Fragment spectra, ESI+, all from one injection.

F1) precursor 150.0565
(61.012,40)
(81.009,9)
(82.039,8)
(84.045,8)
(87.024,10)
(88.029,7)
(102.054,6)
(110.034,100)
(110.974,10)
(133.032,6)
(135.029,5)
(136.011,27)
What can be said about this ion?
Best ion formula, uncertain: C5H12NO2S+. Some main peaks are unassigned, so the spectrum may be mixed. RT = 19 s

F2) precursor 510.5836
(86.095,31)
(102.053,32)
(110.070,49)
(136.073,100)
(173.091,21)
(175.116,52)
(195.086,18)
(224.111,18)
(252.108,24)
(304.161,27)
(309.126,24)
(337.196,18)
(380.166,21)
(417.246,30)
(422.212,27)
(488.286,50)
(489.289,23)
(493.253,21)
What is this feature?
Fragments with one fitting formula: 102.053 C4H8NO2+, 86.095 C5H12N+. RT = 172 s

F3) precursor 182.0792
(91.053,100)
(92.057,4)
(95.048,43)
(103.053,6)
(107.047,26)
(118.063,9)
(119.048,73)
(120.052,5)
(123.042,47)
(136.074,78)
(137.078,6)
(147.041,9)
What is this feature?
Likely Tyrosine, NC(Cc1ccc(O)cc1)C(=O)O (C9H11NO3, [M+H]+). Likely class: Carboxylic acids and derivatives. Estimated probability 0.90. RT = 21 s.
Structure candidates for C9H11NO3 [M+H]+, most likely first: Tyrosine, NC(Cc1ccc(O)cc1)C(=O)O (90%) | not listed (10%)
Peak formulas, by exact mass: 136.074 C8H10NO+ tyrosine immonium | 123.042 C7H7O2+ (loss of C2H5NO) | 119.048 C8H7O+ (loss of CH5NO2) | 118.063 C8H8N+ (loss of CH2O2 + H2O) | 107.047 C7H7O+ hydroxybenzyl | 103.053 C8H7+ (loss of CH5NO3) | 95.048 C6H7O+ from *c1ccc(O)cc1 | 91.053 C7H7+ benzyl/tropylium

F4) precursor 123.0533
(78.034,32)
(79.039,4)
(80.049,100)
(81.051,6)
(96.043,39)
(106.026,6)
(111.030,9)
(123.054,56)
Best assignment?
Fragments with one fitting formula: 80.049 C5H6N+, 78.034 C5H4N+. RT = 20 s

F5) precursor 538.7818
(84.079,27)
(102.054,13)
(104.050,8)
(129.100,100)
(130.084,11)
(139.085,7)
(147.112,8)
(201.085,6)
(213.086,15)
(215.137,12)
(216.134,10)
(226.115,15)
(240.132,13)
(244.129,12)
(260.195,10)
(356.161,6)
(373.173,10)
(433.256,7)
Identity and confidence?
Fragments with one fitting formula: 102.054 C4H8NO2+, 84.079 C5H10N+. RT = 192 s

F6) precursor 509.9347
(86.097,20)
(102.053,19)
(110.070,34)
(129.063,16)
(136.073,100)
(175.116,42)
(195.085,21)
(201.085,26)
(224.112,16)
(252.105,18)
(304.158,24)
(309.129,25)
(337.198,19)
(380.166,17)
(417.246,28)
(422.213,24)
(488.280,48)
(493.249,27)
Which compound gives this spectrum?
Fragments with one fitting formula: 102.053 C4H8NO2+, 86.097 C5H12N+. RT = 172 s

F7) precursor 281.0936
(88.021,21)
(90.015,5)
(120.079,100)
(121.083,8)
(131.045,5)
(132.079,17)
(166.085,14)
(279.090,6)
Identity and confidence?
Likely 3-phenyl-2-(1,3-thiazolidine-4-carbonylamino)propanoic acid, O=C(O)C(Cc1ccccc1)NC(=O)C1CSCN1 or a close isomer (C13H16N2O3S, [M+H]+). Likely class: Carboxylic acids and derivatives. Estimated probability 0.72. RT = 167 s.
Structure candidates for C13H16N2O3S [M+H]+, most likely first: 3-phenyl-2-(1,3-thiazolidine-4-carbonylamino)propanoic acid, O=C(O)C(Cc1ccccc1)NC(=O)C1CSCN1 (72%) | not listed (28%)
Peak formulas, by exact mass: 166.085 C9H12NO2+ | 132.079 C9H10N+ | 120.079 C8H10N+ | 88.021 C3H6NS+

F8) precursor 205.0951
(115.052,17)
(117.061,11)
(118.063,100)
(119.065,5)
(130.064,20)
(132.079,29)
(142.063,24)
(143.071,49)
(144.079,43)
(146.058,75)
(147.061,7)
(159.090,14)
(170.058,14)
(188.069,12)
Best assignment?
Likely Tryptophan, NC(Cc1c[nH]c2ccccc12)C(=O)O (C11H12N2O2, [M+H]+). Likely class: Indoles and derivatives. Estimated probability 0.72. RT = 60 s.
Structure candidates for C11H12N2O2 [M+H]+, most likely first: Tryptophan, NC(Cc1c[nH]c2ccccc12)C(=O)O (72%) | not listed (28%)
Peak formulas, by exact mass: 188.069 C11H10NO2+ (loss of NH3) | 170.058 C11H8NO+ (loss of H2O + NH3) | 159.090 C10H11N2+ tryptophan immonium | 146.058 C9H8NO+ (loss of C2H5NO) | 144.079 C10H10N+ (loss of CH3NO2) | 143.071 C10H9N+• | 142.063 C10H8N+ (loss of CH5NO2) | 132.079 C9H10N+ from *Cc1c[nH]c2ccccc12 | 130.064 C9H8N+ indolylmethyl (quinolinium) | 118.063 C8H8N+ from *c1c[nH]c2ccccc12

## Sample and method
Source: Mus musculus
Mass spectrometer: impact
Method: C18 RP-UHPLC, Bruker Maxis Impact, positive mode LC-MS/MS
